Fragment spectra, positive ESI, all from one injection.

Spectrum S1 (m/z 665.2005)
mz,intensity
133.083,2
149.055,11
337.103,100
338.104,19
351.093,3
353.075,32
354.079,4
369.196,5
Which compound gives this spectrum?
No annotation. It comes off at 6.5 min.

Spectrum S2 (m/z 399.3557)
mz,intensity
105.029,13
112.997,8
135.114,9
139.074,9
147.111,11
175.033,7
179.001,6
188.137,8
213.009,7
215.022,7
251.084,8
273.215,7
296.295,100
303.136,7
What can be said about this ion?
Formula candidates: C23H47N2O3+, score 0.10. It comes off at 6.8 min.

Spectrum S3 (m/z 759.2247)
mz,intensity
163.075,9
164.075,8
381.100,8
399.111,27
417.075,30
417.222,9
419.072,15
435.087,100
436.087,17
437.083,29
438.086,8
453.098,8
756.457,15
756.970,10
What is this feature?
Formula candidates: C32H43N2O17S+, score 0.37. It comes off at 7.2 min.

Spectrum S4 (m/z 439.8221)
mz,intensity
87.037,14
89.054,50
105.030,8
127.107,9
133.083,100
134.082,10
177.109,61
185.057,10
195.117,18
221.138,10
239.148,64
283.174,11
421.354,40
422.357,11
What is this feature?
Small ions: 134.082 C5H12NO3+. It comes off at 7.4 min.

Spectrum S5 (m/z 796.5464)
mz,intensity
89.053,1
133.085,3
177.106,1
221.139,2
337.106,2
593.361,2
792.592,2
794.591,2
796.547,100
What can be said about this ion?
Ion formula probably C44H79NO9P+. A better scan would help confirm this. It comes off at 7.5 min.
Fragment ions: m/z 337.106 C20H17O5+; m/z 593.361 C33H54O7P+; m/z 796.547 C44H79NO9P+ precursor

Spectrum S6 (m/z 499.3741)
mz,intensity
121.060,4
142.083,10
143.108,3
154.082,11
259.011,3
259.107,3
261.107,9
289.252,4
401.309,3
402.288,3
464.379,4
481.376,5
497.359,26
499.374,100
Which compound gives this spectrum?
Ion formula probably C30H52NaO4+. It comes off at 8.2 min.

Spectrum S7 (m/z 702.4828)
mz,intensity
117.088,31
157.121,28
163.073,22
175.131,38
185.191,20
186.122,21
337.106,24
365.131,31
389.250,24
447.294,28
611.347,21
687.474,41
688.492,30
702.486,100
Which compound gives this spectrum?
Unassigned. It comes off at 8.8 min.

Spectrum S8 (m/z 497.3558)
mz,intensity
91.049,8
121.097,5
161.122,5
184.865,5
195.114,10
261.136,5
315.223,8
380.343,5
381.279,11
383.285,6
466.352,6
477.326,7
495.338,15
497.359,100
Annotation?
Ion formula probably C30H50NaO4+. A better scan would help confirm this. It comes off at 8.9 min.

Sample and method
Sample origin: Homo sapiens
Acquired on: maXis
Study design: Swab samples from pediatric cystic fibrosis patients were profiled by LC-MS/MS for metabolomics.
Sample: method: maXis LC-MS/MS; clinical group: pediatric cystic fibrosis
Title: Pediatric CF samples
Tags: Cystic fibrosis, pediatric
